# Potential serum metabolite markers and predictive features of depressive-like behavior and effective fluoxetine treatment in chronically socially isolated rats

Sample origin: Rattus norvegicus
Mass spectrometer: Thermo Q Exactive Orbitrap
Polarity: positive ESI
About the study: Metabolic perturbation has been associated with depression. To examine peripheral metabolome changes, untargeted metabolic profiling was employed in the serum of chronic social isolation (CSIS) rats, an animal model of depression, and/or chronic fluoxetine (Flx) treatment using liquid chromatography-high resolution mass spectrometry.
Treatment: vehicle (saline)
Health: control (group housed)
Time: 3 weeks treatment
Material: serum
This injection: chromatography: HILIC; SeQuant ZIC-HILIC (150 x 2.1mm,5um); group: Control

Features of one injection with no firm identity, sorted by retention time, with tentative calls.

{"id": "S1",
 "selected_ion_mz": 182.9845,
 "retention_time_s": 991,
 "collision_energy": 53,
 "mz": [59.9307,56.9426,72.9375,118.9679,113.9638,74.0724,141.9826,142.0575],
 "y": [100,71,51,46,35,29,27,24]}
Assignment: Reads as inorganic or metal-containing ion. Confidence 0.80.

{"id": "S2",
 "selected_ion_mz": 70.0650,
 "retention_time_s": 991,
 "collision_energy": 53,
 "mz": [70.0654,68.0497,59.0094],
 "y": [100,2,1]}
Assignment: Composition C4H8N+; not identified further. This scan alone may not settle the call.

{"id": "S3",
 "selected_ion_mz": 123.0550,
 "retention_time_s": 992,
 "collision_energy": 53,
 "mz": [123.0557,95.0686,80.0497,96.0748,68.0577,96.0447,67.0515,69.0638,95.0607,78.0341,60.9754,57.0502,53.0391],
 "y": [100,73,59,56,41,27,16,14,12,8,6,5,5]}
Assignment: Composition C6H7N2O+; not identified further. The spectrum may be mixed.

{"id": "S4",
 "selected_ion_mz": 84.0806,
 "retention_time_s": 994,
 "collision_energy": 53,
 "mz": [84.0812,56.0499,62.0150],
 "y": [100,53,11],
 "label": ["C5H10N+ (precursor)","C3H6N+",""]}
Assignment: Composition C5H10N+; not identified further. This scan alone may not settle the call. Confidence 0.98. The spectrum may be mixed.
Candidates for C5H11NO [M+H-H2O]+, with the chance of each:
Prolinol, OCC1CCCN1, p=0.16
not listed, p=0.84

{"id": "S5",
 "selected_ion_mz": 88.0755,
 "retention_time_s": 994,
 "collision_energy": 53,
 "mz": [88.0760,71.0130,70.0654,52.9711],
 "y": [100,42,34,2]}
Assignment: Ion C4H10NO+, likely [M+H]+ of C4H9NO; structure open.

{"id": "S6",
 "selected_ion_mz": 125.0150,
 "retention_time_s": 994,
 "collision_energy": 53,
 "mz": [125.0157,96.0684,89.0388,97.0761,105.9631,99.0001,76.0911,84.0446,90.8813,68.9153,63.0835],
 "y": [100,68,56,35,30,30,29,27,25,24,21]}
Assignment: Composition C7H6Cl+; not identified further. This scan alone may not settle the call.

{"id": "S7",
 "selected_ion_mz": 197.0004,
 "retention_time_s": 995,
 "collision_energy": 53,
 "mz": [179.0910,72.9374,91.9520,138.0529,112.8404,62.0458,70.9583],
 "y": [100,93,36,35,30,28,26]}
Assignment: Reads as inorganic or metal-containing ion. This scan alone may not settle the call. Confidence 0.78. The spectrum may be mixed.

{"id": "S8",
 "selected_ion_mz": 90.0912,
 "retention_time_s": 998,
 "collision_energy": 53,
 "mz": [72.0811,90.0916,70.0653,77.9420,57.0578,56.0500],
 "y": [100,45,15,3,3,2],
 "label": ["C4H10N+","C4H12NO+ (precursor)","","","",""]}
Assignment: Tentatively Dimethylethanolamine, CN(C)CCO (C4H11NO, [M+H]+). Likely class: Organonitrogen compounds. Confidence 0.58. The spectrum may be mixed.
Candidates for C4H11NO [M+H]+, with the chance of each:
Dimethylethanolamine, CN(C)CCO, p=0.58
not listed, p=0.42

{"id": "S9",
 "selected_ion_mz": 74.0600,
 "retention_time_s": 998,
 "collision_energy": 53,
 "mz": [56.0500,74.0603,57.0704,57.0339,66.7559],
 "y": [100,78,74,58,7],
 "label": ["C3H6N+","C3H8NO+ (precursor)","","C3H5O+",""]}
Assignment: Ion C3H8NO+, likely [M+H]+ of C3H7NO; structure open. Confidence 0.90. The spectrum may be mixed.
Candidates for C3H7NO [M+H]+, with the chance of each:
Aminoacetone, CC(=O)CN, p=0.31
not listed, p=0.69

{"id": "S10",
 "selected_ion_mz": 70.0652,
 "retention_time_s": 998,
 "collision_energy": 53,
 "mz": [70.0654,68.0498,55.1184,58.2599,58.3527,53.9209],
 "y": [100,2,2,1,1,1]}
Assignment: Composition C4H8N+; not identified further. This scan alone may not settle the call.

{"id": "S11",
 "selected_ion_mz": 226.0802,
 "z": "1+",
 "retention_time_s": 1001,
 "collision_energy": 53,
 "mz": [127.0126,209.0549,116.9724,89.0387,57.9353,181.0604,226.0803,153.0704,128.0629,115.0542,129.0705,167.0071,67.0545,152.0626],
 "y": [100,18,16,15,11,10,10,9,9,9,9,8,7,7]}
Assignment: Composition C12H15ClNO+; not identified further. The selected precursor is its M+2 isotope peak.

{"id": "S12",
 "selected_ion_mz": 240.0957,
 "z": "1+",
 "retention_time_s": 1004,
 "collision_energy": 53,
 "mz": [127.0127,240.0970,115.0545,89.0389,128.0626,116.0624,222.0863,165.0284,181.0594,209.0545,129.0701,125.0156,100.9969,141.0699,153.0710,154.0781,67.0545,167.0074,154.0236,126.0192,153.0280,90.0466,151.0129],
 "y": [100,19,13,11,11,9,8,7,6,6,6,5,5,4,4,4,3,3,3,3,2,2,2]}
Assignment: Composition C13H17ClNO+; not identified further. The selected precursor is its M+2 isotope peak.

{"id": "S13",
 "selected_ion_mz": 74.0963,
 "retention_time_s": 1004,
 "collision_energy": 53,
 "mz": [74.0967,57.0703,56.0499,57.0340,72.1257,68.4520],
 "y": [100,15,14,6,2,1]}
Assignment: Composition C4H12N+; not identified further.

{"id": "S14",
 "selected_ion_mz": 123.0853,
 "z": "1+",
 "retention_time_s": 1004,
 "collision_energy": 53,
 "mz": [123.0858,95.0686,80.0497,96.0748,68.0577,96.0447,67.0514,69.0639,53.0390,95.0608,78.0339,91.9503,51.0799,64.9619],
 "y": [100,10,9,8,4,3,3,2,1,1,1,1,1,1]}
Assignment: Mass differences fit HCN to 96.0748.

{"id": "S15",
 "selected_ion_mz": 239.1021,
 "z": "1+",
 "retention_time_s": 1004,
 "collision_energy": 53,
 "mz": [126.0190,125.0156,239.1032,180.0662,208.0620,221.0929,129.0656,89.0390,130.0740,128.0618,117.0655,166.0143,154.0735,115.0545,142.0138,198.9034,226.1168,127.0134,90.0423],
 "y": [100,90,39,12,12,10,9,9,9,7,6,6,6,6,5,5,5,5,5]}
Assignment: Composition C13H17ClNO+; not identified further. The selected precursor is its M+1 isotope peak.

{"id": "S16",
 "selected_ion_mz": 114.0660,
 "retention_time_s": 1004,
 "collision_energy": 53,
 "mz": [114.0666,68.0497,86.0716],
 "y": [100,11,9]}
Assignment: Composition C4H8N3O+; not identified further. This scan alone may not settle the call.
